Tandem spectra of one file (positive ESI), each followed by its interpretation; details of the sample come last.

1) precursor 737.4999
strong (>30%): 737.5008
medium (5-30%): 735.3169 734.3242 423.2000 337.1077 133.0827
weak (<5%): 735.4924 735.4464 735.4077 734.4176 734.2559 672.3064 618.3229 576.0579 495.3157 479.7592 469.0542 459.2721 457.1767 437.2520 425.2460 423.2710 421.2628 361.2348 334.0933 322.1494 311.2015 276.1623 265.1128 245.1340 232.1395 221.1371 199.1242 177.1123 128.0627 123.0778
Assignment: Ion formula probably C36H74NaO13+. Another ion of the same compound would help confirm this. tR 4.3 min.

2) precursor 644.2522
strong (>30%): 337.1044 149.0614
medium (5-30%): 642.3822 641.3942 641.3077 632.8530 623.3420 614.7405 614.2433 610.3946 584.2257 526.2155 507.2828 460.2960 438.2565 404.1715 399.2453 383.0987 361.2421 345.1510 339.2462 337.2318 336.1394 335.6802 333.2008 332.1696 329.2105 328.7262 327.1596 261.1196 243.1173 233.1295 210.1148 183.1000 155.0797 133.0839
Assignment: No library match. No confident formula. Losses from the precursor: CH2O to 614.2433, C2H4O2 to 584.2257. tR 4.3 min.

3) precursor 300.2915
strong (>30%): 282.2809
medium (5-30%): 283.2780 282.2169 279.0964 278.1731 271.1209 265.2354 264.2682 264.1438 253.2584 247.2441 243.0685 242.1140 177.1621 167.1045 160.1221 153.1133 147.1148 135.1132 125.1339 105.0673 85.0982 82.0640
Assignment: C18H38NO2+; most likely C18H37NO2 as [M+H]+. No structure assigned. tR 4.3 min.

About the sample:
Source: Homo sapiens
MS platform: maXis
Clinical group: healthy
Material: skin
Title: DrugMetabolism
Repository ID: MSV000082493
